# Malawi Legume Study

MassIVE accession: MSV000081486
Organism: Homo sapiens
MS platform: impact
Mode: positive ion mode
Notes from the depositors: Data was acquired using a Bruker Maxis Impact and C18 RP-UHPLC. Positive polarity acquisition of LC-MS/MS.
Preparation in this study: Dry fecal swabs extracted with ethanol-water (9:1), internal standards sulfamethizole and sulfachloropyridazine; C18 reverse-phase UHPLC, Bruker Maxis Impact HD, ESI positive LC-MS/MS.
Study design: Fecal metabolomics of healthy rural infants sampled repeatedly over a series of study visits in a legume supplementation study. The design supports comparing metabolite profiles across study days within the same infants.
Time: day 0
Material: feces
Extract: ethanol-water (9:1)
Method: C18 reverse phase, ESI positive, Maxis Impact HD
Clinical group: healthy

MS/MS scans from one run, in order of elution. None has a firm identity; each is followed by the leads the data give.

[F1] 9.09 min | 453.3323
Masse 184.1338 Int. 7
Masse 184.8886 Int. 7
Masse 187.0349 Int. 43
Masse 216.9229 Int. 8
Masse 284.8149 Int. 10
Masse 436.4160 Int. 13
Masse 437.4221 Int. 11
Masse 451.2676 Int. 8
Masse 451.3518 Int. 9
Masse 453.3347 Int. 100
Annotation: No confident match or formula.

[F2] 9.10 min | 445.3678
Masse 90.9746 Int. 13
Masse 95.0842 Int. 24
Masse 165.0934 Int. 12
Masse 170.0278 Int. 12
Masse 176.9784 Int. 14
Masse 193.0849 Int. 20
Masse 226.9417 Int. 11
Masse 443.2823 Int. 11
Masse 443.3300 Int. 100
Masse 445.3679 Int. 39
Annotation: Ion formula probably C29H49O3+. Some main peaks are unassigned, so the spectrum may be mixed.

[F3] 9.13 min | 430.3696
Masse 109.1003 Int. 12 <C8H13+>
Masse 149.0951 Int. 10 <C10H13O+>
Masse 165.0904 Int. 100 <C10H13O2+>
Masse 166.0928 Int. 15
Masse 177.0887 Int. 15
Masse 191.1065 Int. 26 <C12H15O2+>
Masse 205.1238 Int. 11
Masse 219.1363 Int. 11 <C14H19O2+>
Masse 226.9493 Int. 23
Masse 303.2300 Int. 9 <C20H31O2+>
Annotation: Ion formula probably C28H48NO2+.

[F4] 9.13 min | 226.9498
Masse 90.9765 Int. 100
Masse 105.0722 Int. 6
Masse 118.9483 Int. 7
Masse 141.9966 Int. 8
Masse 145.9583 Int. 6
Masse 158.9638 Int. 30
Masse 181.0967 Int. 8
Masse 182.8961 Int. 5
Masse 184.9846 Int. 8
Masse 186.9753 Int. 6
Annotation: Likely inorganic or metal-containing ion.

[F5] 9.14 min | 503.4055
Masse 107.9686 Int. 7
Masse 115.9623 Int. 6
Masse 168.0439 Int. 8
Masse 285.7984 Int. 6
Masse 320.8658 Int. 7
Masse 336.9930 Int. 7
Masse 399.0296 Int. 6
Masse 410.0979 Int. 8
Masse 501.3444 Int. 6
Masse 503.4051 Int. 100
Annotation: Ion formula probably C30H56NaO4+. This ion alone may not settle the call.

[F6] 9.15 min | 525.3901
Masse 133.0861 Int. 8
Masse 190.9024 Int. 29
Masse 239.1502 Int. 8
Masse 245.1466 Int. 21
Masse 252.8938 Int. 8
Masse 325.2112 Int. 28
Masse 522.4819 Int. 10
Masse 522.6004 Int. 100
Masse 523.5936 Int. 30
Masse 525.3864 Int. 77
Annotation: Fragments with one fitting formula: 133.0861 C6H13O3+.

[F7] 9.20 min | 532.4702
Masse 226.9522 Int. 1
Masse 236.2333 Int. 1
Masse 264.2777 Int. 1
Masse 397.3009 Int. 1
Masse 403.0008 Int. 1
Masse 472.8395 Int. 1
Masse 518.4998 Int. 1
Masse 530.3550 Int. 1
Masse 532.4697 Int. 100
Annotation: The ion is C32H63NNaO3+. This ion alone may not settle the call.

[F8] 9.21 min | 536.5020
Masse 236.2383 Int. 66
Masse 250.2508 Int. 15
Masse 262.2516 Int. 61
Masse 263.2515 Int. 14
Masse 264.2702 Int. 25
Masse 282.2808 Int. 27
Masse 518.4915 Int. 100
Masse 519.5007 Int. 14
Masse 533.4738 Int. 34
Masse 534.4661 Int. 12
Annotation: The ion is C34H66NO3+. This scan alone may not settle the call.

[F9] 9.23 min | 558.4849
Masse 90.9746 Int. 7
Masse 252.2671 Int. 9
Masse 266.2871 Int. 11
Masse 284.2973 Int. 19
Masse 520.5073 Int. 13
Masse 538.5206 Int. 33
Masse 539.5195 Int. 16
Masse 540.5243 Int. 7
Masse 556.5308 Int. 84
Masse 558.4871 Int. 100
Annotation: The ion is C34H65NNaO3+. This ion alone may not settle the call. Some main peaks are unassigned, so the spectrum may be mixed.

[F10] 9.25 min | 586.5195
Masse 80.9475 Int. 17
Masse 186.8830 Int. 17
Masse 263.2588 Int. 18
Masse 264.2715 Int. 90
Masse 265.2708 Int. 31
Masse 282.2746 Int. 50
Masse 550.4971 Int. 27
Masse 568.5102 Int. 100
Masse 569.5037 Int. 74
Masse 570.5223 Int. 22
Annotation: Likely formula C38H67NO3 ([M+H]+, ion C38H68NO3+). Some main peaks are unassigned, so the spectrum may be mixed.

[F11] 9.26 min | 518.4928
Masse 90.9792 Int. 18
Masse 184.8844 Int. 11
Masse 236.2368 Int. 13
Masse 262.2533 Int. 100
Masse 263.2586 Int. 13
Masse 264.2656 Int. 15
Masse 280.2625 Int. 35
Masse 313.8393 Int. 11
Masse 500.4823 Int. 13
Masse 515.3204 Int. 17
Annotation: Losses from the precursor: H2O to 500.4823. Tentative formulas, best first: C34H64NO2+ (score 0.65, explains 32%). Under C34H64NO2+: assigned ions: 500.4823 C34H62NO+, 280.2625 C18H34NO+, 262.2533 C18H32N+, 236.2368 C16H30N+.

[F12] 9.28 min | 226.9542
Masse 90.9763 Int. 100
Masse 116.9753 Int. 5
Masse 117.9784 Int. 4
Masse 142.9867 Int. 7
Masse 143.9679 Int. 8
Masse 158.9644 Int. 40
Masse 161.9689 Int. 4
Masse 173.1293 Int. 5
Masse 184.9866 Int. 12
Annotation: Probably not a sample metabolite as such: salt cluster ion, C3HO4F3Na3+.

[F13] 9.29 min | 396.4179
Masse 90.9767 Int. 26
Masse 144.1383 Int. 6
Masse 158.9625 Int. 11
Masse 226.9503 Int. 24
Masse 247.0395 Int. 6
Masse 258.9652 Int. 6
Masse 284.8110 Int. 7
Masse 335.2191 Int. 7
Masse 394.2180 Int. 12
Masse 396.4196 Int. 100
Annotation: Ion formula probably C26H54NO+. This scan alone may not settle the call.

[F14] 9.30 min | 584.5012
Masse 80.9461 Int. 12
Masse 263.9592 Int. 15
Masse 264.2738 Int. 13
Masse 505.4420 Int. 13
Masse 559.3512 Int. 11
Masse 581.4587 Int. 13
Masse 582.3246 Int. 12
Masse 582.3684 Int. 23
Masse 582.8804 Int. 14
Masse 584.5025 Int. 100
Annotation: The ion is C36H67NNaO3+. This ion alone may not settle the call.

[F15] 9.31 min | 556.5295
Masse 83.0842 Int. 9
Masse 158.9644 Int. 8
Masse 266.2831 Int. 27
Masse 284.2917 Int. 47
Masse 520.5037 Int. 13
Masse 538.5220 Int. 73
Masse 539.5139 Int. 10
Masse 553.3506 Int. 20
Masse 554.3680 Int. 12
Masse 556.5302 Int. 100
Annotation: The ion is C34H70NO4+.

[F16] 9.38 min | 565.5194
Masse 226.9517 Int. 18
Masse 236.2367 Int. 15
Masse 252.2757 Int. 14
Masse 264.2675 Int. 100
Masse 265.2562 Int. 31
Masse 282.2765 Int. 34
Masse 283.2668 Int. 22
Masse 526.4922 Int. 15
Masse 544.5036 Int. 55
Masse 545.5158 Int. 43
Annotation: Ion formula probably C36H69O4+. This scan alone may not settle the call. Some main peaks are unassigned, so the spectrum may be mixed.

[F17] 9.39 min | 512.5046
Masse 81.0694 Int. 8 <C6H9+>
Masse 228.2298 Int. 27
Masse 236.2431 Int. 6
Masse 266.2852 Int. 21 <C18H36N+>
Masse 284.2560 Int. 7
Masse 284.2988 Int. 36
Masse 285.2929 Int. 14
Masse 494.4924 Int. 85 <C32H64NO2+ (H2O lost)>
Masse 495.4995 Int. 39
Masse 512.5026 Int. 100 <precursor>
Annotation: Tentatively the lipid Cer 32:0;O2 (C32H65NO3, [M+H]+). This scan alone may not settle the call.

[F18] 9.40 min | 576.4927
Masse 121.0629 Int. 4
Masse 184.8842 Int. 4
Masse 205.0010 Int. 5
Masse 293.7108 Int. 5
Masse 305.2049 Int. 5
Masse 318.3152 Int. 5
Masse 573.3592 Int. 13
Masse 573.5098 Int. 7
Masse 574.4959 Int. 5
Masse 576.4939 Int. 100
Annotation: Ion formula probably C34H67NNaO4+. This ion alone may not settle the call.

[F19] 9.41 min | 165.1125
Masse 84.0427 Int. 5
Masse 107.0172 Int. 3
Masse 119.9675 Int. 4
Masse 120.0866 Int. 5
Masse 124.0861 Int. 100 <C6H10N3+ (C2H3N lost)>
Masse 125.0780 Int. 8
Masse 135.0957 Int. 4
Masse 147.0833 Int. 3
Masse 148.0896 Int. 4
Masse 165.1123 Int. 17 <precursor>
Annotation: Ion formula probably C8H13N4+. This scan alone may not settle the call.

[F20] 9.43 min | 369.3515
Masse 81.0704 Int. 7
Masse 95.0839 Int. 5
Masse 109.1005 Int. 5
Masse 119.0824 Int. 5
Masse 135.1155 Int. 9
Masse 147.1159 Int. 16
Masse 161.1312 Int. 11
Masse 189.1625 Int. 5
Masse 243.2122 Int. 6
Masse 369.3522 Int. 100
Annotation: Tentatively Cholesterol, CC(C)CCCC(C)C1CCC2C3CC=C4CC(O)CCC4(C)C3CCC12C or a related isomer (C27H46O, [M+H-H2O]+).

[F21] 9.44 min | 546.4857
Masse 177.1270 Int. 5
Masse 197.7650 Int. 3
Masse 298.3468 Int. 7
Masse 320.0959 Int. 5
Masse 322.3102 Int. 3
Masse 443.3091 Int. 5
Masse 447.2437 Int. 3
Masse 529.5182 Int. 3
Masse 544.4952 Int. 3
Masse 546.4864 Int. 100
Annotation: Ion formula probably C33H65NNaO3+. This ion alone may not settle the call.

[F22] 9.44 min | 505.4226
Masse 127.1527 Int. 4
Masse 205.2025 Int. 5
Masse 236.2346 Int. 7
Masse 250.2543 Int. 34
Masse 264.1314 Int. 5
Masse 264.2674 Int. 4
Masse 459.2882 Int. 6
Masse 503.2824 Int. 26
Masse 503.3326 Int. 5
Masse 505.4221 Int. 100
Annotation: Ion formula probably C30H58NaO4+. This ion alone may not settle the call.

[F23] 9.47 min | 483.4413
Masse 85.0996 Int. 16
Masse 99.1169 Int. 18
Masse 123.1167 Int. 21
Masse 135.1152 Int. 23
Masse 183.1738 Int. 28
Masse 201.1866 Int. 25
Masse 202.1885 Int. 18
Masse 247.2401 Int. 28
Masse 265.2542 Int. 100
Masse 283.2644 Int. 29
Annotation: Ion formula probably C30H59O4+.

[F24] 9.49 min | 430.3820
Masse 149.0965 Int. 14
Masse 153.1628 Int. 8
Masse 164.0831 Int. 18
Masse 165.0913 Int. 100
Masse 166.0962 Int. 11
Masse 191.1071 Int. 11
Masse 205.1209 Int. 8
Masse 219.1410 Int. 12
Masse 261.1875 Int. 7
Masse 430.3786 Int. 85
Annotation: Fragments with one fitting formula: 153.1628 C11H21+, 149.0965 C10H13O+.

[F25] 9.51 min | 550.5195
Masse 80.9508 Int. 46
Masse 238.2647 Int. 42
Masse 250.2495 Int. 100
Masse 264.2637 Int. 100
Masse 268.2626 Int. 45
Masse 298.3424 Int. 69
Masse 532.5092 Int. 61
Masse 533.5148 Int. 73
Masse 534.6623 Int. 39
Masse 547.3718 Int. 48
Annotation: Ion formula probably C35H68NO3+.

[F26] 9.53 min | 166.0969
Masse 121.9823 Int. 3
Masse 124.0601 Int. 2
Masse 124.0863 Int. 96 <C6H10N3+ (C2H2O lost)>
Masse 125.0682 Int. 9
Masse 125.0847 Int. 11
Masse 126.0695 Int. 3
Masse 148.0857 Int. 4 <C8H10N3+ (H2O lost)>
Masse 149.0770 Int. 3
Masse 150.0683 Int. 3
Masse 166.0960 Int. 100 <precursor>
Annotation: Likely formula C8H11N3O ([M+H]+, ion C8H12N3O+). Class: Organonitrogen compounds. This scan alone may not settle the call.

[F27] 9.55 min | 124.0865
Masse 83.0609 Int. 1 <C4H7N2+ (C2H3N lost)>
Masse 84.0450 Int. 1
Masse 124.0863 Int. 100 <precursor>
Annotation: The ion is C6H10N3+. Class: Diazines. This scan alone may not settle the call.

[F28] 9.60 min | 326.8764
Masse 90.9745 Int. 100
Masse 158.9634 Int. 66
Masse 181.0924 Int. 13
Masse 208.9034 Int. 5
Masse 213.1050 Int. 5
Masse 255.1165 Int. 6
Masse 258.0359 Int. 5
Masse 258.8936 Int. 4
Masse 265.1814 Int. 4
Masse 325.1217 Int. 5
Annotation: Probably not a sample metabolite as such: salt cluster ion, C2H6O6Cl2Na4K+. This scan alone may not settle the call.

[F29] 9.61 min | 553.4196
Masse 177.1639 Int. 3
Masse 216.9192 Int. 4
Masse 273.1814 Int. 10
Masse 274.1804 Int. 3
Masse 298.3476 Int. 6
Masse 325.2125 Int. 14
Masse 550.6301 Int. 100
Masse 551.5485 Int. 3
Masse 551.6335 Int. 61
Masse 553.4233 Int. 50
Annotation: Ion formula probably C34H58NaO4+. Some main peaks are unassigned, so the spectrum may be mixed.

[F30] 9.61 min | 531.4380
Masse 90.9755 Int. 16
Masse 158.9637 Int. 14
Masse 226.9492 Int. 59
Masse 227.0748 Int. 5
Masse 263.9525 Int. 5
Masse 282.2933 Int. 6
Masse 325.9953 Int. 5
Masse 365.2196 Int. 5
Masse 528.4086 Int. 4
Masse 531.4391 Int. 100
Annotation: Ion formula probably C34H59O4+. This ion alone may not settle the call.

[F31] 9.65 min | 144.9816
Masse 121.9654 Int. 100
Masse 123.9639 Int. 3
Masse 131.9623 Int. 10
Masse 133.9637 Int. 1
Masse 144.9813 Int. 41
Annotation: Likely inorganic or metal-containing ion.

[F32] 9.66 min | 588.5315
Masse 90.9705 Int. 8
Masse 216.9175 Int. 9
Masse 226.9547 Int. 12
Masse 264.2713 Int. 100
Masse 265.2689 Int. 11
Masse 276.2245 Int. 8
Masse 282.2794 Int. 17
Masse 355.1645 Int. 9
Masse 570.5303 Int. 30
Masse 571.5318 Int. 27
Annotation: Ion formula probably C38H70NO3+. This scan alone may not settle the call.

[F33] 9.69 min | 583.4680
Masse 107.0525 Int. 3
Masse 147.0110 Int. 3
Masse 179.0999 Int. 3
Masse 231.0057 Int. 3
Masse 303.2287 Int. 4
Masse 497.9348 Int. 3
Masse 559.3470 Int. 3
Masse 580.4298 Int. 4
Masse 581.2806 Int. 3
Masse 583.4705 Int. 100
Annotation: The ion is C36H64NaO4+. This ion alone may not settle the call.

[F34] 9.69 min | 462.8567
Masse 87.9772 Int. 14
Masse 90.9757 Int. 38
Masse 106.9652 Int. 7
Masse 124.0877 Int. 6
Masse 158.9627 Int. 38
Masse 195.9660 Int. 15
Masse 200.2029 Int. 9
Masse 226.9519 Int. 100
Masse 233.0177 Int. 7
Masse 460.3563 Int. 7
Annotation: Likely inorganic or metal-containing ion. This scan alone may not settle the call.
